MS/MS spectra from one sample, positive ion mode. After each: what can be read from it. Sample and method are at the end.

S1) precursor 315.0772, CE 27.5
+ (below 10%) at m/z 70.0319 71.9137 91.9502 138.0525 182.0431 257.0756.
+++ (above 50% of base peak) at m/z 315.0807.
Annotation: [M+Na]+ of C10H16N2O8, probably EDTA, O=C(O)CN(CCN(CC(=O)O)CC(=O)O)CC(=O)O. Confidence 0.72. Elutes at 2.0 min.
Possible structures for C10H16N2O8 [M+Na]+ (probability): EDTA, O=C(O)CN(CCN(CC(=O)O)CC(=O)O)CC(=O)O 0.72; other 0.28

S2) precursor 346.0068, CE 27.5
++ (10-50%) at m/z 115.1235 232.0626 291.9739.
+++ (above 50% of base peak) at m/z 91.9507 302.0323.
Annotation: Likely inorganic or metal-containing ion. A better scan would help confirm this. Confidence 0.78. Elutes at 2.0 min.

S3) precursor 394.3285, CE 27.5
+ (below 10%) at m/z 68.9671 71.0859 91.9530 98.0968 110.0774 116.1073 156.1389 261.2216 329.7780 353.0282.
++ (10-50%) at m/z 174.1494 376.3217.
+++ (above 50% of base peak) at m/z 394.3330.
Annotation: Losses from the precursor: H2O to 376.3217. Ion C24H44NO3+, likely [M+H]+ of C24H43NO3; structure open. Confidence 0.86. Elutes at 2.0 min.

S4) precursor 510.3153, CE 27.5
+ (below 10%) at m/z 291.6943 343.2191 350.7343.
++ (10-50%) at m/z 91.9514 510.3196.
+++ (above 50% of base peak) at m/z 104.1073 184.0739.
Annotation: A weak lead: PC 16:0, C24H48NO8P, [M+H]+. Confidence 0.55. Elutes at 2.1 min.

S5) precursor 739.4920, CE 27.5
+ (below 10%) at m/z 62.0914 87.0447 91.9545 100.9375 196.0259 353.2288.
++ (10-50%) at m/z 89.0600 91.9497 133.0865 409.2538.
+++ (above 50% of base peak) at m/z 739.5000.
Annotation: Fragments with one fitting formula: 89.0600 C4H9O2+, 87.0447 C4H7O2+. Commonly read as 89.0600 (polyethylene glycol unit), though other structures fit. Elutes at 2.1 min.

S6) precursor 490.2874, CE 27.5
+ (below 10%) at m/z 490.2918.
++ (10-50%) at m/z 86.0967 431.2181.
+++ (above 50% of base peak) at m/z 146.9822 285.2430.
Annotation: Losses from the precursor: C3H9N to 431.2181. A weak lead: LPC 14:0, C22H46NO7P, [M+Na]+. Confidence 0.67. Elutes at 2.1 min.

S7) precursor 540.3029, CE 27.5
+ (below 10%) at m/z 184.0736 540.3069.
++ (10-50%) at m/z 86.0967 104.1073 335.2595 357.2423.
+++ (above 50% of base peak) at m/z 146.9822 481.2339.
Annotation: Losses from the precursor: C3H9N to 481.2339. Ion C26H48NNaO7P+, likely [M+Na]+ of C26H48NO7P; structure open. Class: Glycerophospholipids. A better scan would help confirm this. Confidence 0.90. Elutes at 2.1 min.

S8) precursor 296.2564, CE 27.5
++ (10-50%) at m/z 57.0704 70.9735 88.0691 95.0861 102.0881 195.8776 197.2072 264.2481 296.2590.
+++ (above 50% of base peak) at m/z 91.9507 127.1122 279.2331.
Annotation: Tentative composition C18H34NO2+. The call may need more than this one scan. Much of the strong signal is not assigned to this ion. Elutes at 2.1 min.

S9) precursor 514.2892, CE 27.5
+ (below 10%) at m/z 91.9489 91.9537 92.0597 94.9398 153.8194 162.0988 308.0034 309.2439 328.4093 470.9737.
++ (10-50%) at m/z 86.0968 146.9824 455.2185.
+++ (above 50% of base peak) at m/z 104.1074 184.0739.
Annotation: Losses from the precursor: C3H9N to 455.2185. A weak lead: LPC 16:2, C24H46NO7P, [M+Na]+. Confidence 0.59. Elutes at 2.2 min.

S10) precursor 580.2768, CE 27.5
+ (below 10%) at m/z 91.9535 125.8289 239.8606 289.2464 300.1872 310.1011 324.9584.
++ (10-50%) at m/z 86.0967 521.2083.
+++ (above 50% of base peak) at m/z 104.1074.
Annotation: Losses from the precursor: C3H9N to 521.2083. A weak lead: LPC 20:5, C28H48NO7P, [M+K]+. Confidence 0.58. Elutes at 2.2 min.

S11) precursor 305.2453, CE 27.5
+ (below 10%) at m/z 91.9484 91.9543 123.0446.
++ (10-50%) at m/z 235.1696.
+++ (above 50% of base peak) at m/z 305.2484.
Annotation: Tentative composition C20H33O2+. Confidence 0.78. Elutes at 2.2 min.

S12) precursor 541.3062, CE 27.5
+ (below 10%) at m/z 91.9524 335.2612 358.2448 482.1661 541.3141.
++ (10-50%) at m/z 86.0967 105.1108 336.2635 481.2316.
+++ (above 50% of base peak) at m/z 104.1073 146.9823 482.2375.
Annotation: Losses from the precursor: C3H9N to 482.2375. A weak lead: LPC 18:3, C26H48NO7P, [M+Na]+. The selected precursor is its M+1 isotope peak. Confidence 0.63. Elutes at 2.2 min.

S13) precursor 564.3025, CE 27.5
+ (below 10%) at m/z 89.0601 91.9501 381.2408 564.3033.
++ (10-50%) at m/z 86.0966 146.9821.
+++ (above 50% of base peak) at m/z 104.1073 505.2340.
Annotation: Losses from the precursor: C3H9N to 505.2340. A weak lead: LPC 20:5, C28H48NO7P, [M+Na]+. Confidence 0.66. Elutes at 2.2 min.

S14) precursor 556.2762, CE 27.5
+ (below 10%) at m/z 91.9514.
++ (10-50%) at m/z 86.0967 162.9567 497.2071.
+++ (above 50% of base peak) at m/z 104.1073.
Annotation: Losses from the precursor: C3H9N to 497.2071. Probably LPC 18:3, C26H48NO7P, as [M+K]+. Confidence 0.73. Elutes at 2.2 min.

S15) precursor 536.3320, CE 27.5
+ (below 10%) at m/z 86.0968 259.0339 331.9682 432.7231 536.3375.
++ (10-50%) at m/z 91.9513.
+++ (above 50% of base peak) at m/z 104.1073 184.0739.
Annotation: A weak lead: LPC 18:2;O, C26H50NO8P, [M+H]+. Confidence 0.94. Elutes at 2.2 min.

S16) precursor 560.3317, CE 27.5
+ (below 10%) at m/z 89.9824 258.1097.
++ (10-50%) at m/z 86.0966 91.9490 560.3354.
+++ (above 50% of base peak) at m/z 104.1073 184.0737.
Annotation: Fragments with one fitting formula: 104.1073 C5H14NO+, 86.0966 C5H12N+. Commonly read as 104.1073 (choline), though other structures fit. Elutes at 2.2 min.

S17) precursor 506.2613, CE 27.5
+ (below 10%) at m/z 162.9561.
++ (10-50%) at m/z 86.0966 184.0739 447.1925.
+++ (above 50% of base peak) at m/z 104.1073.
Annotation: Losses from the precursor: C3H9N to 447.1925. A weak lead: LPC 14:0, C22H46NO7P, [M+K]+. A better scan would help confirm this. Confidence 0.59. Elutes at 2.2 min.

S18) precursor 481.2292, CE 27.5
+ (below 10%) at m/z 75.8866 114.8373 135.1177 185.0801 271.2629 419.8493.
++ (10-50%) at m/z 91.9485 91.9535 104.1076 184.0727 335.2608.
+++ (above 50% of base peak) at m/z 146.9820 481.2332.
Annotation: Fragments with one fitting formula: 135.1177 C10H15+, 104.1076 C5H14NO+. Commonly read as 104.1076 (choline), though other structures fit. Elutes at 2.3 min.

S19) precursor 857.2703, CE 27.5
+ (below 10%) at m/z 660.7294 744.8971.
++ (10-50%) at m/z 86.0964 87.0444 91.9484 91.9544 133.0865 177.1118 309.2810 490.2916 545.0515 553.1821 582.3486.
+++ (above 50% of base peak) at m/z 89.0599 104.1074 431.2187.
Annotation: Fragments with one fitting formula: 104.1074 C5H14NO+, 89.0599 C4H9O2+, 87.0444 C4H7O2+, 86.0964 C5H12N+. Commonly read as 104.1074 (choline), 89.0599 (polyethylene glycol unit), though other structures fit. Elutes at 2.3 min.

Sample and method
Organism: Mus musculus
Instrument: Thermo Q Exactive Orbitrap
Treatment: vehicle
Medium: linoleic acid-enriched diet
Material: blood plasma
This injection: chromatography: Reversed phase; Thermo Acclaim C30 (150 x 2.1mm,3um); diet: LA; sample source: Plasma
Project: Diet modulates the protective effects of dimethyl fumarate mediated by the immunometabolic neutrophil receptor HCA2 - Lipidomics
